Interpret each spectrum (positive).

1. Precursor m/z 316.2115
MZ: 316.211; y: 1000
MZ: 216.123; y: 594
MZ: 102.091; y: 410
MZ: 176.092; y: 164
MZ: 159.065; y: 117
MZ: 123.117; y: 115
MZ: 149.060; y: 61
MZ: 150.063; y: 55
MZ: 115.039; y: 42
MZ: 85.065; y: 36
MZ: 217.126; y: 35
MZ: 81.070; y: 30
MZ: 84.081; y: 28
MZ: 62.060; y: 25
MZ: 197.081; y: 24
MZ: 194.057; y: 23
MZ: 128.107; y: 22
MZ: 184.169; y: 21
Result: [M+H]+ of C16H29NO5; best candidate, uncertain: COC(=O)CCC(=O)OCCN1C(C)(C)CC(O)CC1(C)C. Retention 1.2 min.
Chance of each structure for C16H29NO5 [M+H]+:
- COC(=O)CCC(=O)OCCN1C(C)(C)CC(O)CC1(C)C 0.63
- C=C(CC(=O)OC)OOCCN1C(C)(C)CC(O)CC1(C)C 0.06
- COC(=O)CCC(=O)OCCN1C(C)(C)CCC(O)C1(C)C 0.03
- none of these 0.28
Peak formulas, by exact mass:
- 316.211 C16H30NO5+ (precursor)
- 216.123 C10H18NO4+
- 176.092 C7H14NO4+
- 159.065 C7H11O4+
- 149.060 C9H9O2+
- 123.117 C9H15+
- 115.039 C5H7O3+
- 102.091 C5H12NO+
- 85.065 C5H9O+
- 84.081 C5H10N+
- 81.070 C6H9+
- 62.060 C2H8NO+

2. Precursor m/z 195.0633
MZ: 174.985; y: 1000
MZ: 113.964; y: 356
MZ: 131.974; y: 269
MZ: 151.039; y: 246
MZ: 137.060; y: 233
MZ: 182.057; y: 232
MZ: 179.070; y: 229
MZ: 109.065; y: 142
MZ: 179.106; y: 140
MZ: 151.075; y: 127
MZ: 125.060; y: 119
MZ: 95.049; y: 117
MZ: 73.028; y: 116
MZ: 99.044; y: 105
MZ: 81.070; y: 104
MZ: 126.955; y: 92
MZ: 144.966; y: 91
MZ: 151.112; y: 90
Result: Best ion formula, uncertain: C8H12NaO4+. Much of the strong signal is not assigned to this ion. Retention 1.2 min.

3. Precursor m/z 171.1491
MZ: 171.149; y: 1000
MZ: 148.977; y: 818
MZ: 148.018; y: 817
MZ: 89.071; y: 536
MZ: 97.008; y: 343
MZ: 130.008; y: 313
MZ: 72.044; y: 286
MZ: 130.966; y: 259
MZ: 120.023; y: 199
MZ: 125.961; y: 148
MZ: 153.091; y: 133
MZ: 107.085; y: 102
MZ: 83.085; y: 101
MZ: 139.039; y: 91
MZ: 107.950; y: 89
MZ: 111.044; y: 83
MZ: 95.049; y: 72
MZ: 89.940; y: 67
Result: Best ion formula, uncertain: C9H19N2O+. This scan alone may not settle the call. Much of the strong signal is not assigned to this ion. Retention 1.1 min.

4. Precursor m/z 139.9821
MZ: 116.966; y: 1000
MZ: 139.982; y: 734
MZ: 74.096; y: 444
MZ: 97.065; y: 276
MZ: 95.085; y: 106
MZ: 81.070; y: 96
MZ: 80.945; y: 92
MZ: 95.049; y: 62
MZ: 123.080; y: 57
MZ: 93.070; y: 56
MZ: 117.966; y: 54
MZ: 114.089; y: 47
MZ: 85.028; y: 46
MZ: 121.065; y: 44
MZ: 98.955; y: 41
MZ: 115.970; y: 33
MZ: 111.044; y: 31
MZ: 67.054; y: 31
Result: Not annotated. Retention 1.3 min.

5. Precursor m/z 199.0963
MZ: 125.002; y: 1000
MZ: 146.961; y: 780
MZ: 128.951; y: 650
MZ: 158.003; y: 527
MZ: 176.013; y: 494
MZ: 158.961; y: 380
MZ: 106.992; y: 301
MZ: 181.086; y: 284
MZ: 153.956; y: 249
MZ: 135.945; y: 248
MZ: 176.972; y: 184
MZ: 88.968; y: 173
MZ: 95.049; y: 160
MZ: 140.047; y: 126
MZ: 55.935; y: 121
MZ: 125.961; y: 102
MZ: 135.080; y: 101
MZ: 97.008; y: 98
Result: C10H15O4+; most likely C10H14O4 as [M+H]+. No structure assigned. Much of the strong signal is not assigned to this ion. Retention 1.1 min.

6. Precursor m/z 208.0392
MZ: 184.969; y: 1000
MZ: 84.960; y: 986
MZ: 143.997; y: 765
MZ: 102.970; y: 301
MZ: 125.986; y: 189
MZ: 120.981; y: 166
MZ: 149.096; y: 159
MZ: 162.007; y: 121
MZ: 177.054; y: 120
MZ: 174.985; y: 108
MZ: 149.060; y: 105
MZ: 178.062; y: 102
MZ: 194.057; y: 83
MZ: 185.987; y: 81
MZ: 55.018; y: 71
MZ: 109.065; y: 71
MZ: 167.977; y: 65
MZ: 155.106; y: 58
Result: By mass alone: 55.018 C3H3O+. Retention 1.2 min.

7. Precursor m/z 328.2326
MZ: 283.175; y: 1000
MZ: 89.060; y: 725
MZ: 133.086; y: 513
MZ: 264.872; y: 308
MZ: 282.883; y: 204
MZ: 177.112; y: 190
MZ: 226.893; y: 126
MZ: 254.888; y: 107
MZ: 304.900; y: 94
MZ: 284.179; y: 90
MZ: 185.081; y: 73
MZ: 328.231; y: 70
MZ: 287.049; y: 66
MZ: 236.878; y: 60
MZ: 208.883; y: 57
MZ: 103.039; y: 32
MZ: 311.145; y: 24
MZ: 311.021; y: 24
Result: Best ion formula, uncertain: C14H34NO7+. Likely class: Organooxygen compounds. Retention 1.2 min.
Chance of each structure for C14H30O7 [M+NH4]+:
- CCOCCOCCOCCOCCOCCOCCO 0.28
- CCC(O)COCCOCCOCCOCCOCCO 0.07
- none of these 0.65
Peak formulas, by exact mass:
- 328.231 C14H34NO7+ (precursor)
- 283.175 C12H27O7+
- 177.112 C8H17O4+
- 133.086 C6H13O3+
- 89.060 C4H9O2+

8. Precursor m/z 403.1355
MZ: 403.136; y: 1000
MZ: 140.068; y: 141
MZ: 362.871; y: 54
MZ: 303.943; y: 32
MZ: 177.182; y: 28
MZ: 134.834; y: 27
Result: Best ion formula, uncertain: C19H24NaO8+. This ion alone may not settle the call. Retention 1.0 min.

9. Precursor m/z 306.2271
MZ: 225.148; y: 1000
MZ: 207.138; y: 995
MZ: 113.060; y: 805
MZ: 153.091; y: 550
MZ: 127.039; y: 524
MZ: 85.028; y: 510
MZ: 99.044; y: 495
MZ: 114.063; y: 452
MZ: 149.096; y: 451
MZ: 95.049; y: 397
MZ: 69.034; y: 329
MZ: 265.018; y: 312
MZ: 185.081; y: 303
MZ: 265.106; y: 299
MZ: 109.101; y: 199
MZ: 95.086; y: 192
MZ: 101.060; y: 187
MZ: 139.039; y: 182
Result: Best ion formula, uncertain: C15H32NO5+. The call may need more than this one scan. Retention 1.2 min.
Peak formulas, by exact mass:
- 225.148 C13H21O3+
- 207.138 C13H19O2+
- 153.091 C9H13O2+
- 149.096 C10H13O+
- 139.039 C7H7O3+
- 127.039 C6H7O3+
- 113.060 C6H9O2+
- 109.101 C8H13+
- 101.060 C5H9O2+
- 99.044 C5H7O2+
- 95.086 C7H11+
- 95.049 C6H7O+
- 85.028 C4H5O2+
- 69.034 C4H5O+

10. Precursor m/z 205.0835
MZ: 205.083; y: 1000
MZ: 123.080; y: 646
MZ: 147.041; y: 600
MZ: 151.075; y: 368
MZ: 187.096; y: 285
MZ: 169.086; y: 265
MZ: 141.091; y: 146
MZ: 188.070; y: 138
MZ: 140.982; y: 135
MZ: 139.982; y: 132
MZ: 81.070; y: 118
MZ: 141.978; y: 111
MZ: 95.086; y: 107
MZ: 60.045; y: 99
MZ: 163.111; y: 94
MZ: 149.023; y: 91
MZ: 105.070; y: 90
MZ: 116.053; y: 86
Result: Best ion formula, uncertain: C10H14NaO3+. Retention 1.2 min.
Peak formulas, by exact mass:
- 205.083 C10H14NaO3+ (precursor)
- 169.086 C9H13O3+
- 151.075 C9H11O2+
- 147.041 C7H8NaO2+
- 141.091 C8H13O2+
- 123.080 C8H11O+
- 105.070 C8H9+
- 95.086 C7H11+
- 81.070 C6H9+

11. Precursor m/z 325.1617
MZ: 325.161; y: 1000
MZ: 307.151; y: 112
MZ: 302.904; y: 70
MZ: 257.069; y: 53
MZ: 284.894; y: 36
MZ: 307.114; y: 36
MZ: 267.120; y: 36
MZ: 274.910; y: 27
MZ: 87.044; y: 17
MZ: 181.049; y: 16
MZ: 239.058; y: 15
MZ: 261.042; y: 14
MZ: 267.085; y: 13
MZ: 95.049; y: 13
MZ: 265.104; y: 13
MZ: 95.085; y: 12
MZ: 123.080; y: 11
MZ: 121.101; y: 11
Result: C15H26NaO6+; most likely C15H26O6 as [M+Na]+. No structure assigned. Retention 1.3 min.

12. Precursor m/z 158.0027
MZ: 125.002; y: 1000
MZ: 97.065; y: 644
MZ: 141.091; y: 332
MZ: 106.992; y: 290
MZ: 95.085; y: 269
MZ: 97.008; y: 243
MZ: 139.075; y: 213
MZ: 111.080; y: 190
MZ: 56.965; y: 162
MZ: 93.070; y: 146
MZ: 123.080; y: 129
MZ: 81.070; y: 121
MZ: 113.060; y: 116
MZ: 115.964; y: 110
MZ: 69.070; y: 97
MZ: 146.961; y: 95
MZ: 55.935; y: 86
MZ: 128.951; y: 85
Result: No confident match or formula. Retention 1.2 min.

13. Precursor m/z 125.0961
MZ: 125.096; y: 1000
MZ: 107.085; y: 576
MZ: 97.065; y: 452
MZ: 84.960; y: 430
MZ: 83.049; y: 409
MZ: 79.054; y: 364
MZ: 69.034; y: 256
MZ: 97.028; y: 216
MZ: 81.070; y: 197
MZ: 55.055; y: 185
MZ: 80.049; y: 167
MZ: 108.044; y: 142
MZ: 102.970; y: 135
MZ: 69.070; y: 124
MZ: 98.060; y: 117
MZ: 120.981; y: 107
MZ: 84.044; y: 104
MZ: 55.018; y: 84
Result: C8H13O+; most likely C8H12O as [M+H]+. No structure assigned. Retention 1.1 min.
Chance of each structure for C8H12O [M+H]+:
- 2-butylfuran, CCCCc1ccco1 0.10
- 2,3-Dimethyl-2-cyclohexen-1-one, CC1=C(C)C(=O)CCC1 0.07
- octa-5,7-dien-4-one, C=CC=CC(=O)CCC 0.06
- 1-Acetyl-1-cyclohexene, CC(=O)C1=CCCCC1 0.04
- none of these 0.73
Peak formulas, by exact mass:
- 125.096 C8H13O+ (precursor)
- 107.085 C8H11+
- 97.065 C6H9O+
- 83.049 C5H7O+
- 81.070 C6H9+
- 79.054 C6H7+
- 69.070 C5H9+
- 69.034 C4H5O+
- 55.055 C4H7+
- 55.018 C3H3O+

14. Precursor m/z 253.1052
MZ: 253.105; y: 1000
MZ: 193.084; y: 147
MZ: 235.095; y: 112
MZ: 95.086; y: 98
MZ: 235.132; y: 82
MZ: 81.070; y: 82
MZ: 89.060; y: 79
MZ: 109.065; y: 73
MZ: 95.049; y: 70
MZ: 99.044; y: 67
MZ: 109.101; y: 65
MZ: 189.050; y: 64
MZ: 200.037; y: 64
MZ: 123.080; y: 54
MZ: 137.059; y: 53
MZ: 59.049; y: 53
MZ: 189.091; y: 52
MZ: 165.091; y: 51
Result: Best ion formula, uncertain: C11H18NaO5+. This ion alone may not settle the call. Retention 1.3 min.
Peak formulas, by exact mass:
- 253.105 C11H18NaO5+ (precursor)
- 193.084 C9H14NaO3+
- 165.091 C10H13O2+
- 137.059 C8H9O2+
- 123.080 C8H11O+
- 109.101 C8H13+
- 109.065 C7H9O+
- 99.044 C5H7O2+
- 95.086 C7H11+
- 95.049 C6H7O+
- 89.060 C4H9O2+
- 81.070 C6H9+
- 59.049 C3H7O+

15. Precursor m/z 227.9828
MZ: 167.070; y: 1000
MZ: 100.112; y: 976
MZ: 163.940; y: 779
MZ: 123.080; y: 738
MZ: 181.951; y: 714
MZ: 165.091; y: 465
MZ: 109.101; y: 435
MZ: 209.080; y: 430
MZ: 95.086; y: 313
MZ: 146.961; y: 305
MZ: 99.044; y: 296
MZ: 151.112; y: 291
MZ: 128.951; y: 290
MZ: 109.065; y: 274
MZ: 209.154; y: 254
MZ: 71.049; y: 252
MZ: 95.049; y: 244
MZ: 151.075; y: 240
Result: Probably not a sample metabolite as such: iron adduct ion, FeC6H8N2O4+. This scan alone may not settle the call. Retention 1.1 min.

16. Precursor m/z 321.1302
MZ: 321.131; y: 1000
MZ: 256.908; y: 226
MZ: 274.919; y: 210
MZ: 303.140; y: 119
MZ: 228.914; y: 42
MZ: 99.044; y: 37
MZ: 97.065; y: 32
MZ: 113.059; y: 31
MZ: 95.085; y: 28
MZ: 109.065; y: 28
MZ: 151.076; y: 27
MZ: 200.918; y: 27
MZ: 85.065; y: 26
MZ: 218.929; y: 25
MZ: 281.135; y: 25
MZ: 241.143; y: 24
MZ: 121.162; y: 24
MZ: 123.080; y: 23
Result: By mass alone: 151.076 C9H11O2+, 123.080 C8H11O+, 113.059 C6H9O2+, 109.065 C7H9O+, 99.044 C5H7O2+, 97.065 C6H9O+, 95.085 C7H11+, 85.065 C5H9O+. Retention 1.1 min.

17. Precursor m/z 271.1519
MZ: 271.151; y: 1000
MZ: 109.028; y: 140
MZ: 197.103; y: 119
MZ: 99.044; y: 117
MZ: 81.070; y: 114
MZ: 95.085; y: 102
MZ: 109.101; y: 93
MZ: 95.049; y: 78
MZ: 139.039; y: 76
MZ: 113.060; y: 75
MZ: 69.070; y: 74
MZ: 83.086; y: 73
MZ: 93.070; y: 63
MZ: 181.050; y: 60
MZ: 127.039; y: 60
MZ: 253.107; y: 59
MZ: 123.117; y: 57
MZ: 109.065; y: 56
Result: By mass alone: 109.101 C8H13+, 109.065 C7H9O+, 109.028 C6H5O2+, 99.044 C5H7O2+, 95.085 C7H11+, 95.049 C6H7O+, 93.070 C7H9+, 83.086 C6H11+, 81.070 C6H9+, 69.070 C5H9+. Retention 1.1 min.

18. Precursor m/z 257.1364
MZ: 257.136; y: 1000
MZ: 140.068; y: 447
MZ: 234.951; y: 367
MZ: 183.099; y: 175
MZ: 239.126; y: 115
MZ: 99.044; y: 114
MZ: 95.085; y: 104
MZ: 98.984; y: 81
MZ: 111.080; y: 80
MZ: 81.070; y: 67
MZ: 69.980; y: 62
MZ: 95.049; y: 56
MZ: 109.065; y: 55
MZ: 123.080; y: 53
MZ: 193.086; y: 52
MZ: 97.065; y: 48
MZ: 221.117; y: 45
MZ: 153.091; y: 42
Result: Losses from the precursor: H2O to 239.126. By mass alone: 153.091 C9H13O2+, 123.080 C8H11O+, 111.080 C7H11O+, 109.065 C7H9O+, 99.044 C5H7O2+, 97.065 C6H9O+, 95.085 C7H11+, 95.049 C6H7O+, 81.070 C6H9+. Retention 1.2 min.

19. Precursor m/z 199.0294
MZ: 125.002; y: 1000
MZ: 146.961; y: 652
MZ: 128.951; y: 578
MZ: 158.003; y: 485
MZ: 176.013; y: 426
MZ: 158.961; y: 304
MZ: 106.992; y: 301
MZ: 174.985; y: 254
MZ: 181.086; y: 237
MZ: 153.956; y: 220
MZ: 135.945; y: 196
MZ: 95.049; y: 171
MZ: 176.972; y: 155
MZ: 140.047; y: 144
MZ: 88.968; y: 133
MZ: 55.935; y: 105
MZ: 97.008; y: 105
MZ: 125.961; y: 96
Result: Unknown. Retention 1.0 min.

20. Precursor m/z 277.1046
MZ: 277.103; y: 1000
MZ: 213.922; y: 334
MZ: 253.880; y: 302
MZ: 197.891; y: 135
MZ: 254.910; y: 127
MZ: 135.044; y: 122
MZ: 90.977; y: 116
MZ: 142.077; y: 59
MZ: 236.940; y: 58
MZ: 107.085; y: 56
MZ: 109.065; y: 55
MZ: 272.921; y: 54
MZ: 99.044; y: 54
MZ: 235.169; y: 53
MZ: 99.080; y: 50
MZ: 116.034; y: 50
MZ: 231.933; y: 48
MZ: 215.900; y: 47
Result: By mass alone: 116.034 C4H6NO3+, 109.065 C7H9O+, 107.085 C8H11+, 99.080 C6H11O+, 99.044 C5H7O2+. Retention 1.3 min.

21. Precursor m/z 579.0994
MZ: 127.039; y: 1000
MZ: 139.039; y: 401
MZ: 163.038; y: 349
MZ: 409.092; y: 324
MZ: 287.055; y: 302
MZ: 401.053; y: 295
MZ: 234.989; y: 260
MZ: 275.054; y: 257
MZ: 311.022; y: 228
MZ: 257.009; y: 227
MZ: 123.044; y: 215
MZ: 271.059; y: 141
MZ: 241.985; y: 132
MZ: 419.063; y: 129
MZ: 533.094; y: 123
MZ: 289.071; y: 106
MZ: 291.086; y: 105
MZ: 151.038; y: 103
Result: Losses from the precursor: CH2O2 to 533.094. By mass alone: 139.039 C7H7O3+, 127.039 C6H7O3+, 123.044 C7H7O2+. Ranked ion formulas (unconfirmed): C27H23N4O7S2+ (score 0.17, explains 100%). Retention 1.3 min.

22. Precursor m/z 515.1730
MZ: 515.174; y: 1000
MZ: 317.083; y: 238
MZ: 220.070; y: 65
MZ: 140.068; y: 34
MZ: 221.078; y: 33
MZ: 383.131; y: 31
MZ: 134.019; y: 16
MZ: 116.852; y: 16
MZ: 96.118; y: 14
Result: Ion formula C21H32NaO13+; adduct and structure open. This scan alone may not settle the call. Retention 1.3 min.
Chance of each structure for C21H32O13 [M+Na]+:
- COc1cc(C(O)CCO)ccc1OC1OC(CO)C(O)C(O)C1OC1OCC(O)(CO)C1O 0.12
- COc1cc(COC2OC(COC3OCC(O)(CO)C3O)C(O)C(O)C2O)cc(OC)c1OC 0.05
- none of these 0.83
Peak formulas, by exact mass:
- 515.174 C21H32NaO13+ (precursor)
- 383.131 C16H24NaO9+
- 317.083 C11H18NaO9+
- 221.078 C10H14NaO4+
- 220.070 C10H13NaO4+•

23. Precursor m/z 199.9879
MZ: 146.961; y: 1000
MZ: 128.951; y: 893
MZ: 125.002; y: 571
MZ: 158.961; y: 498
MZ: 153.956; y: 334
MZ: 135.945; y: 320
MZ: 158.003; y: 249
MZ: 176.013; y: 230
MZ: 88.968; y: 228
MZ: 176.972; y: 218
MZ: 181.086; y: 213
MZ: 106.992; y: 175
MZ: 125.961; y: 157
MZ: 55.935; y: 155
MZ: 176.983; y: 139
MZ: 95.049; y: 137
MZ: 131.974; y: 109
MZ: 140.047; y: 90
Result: Probably not a sample metabolite as such: iron adduct ion, FeC5H8N2O3+. Retention 1.2 min.

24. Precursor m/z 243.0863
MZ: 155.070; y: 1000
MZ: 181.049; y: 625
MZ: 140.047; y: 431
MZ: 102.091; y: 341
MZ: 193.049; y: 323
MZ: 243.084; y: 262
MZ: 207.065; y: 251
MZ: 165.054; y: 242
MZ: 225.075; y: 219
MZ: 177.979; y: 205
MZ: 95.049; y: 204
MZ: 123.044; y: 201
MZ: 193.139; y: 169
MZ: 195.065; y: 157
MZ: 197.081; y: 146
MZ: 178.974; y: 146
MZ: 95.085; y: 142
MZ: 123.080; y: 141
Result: [M+H]+ of C11H14O6; best candidate, uncertain: 2,3-dihydroxy-1-(4-hydroxy-3,5-dimethoxyphenyl)propan-1-one, COc1cc(C(=O)C(O)CO)cc(OC)c1O. Retention 1.1 min.
Chance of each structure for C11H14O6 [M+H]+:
- 2,3-dihydroxy-1-(4-hydroxy-3,5-dimethoxyphenyl)propan-1-one, COc1cc(C(=O)C(O)CO)cc(OC)c1O 0.55
- methyl 2-hydroxy-2-(4-hydroxy-3,5-dimethoxyphenyl)acetate, COC(=O)C(O)c1cc(OC)c(O)c(OC)c1 0.03
- none of these 0.42
Peak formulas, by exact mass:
- 243.084 C11H15O6+ (precursor)
- 225.075 C11H13O5+
- 207.065 C11H11O4+
- 197.081 C10H13O4+
- 195.065 C10H11O4+
- 193.049 C10H9O4+
- 181.049 C9H9O4+
- 165.054 C9H9O3+
- 155.070 C8H11O3+
- 140.047 C7H8O3+•
- 123.080 C8H11O+
- 123.044 C7H7O2+
- 95.085 C7H11+
- 95.049 C6H7O+

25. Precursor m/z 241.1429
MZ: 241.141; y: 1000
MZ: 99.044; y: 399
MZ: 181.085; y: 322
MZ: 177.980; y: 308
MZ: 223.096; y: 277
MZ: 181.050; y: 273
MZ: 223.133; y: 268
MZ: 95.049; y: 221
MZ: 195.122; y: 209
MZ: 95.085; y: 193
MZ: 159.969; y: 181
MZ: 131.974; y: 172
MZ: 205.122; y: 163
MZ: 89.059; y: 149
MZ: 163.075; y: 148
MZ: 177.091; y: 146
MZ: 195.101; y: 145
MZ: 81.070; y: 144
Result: Losses from the precursor: H2O to 223.133, 2 H2O to 205.122, C2H6O to 195.101, C6H10O4 to 95.085. By mass alone: 99.044 C5H7O2+, 95.085 C7H11+, 95.049 C6H7O+, 89.059 C4H9O2+, 81.070 C6H9+. Retention 1.2 min.

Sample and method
Source given for the study: built environment
MS platform: Q Exactive
Surface location: water_fountain
Setting: office building
Extract: 50% ethanol
Method: C18 positive ESI Q Exactive Plus
Material: metal surface swab
Data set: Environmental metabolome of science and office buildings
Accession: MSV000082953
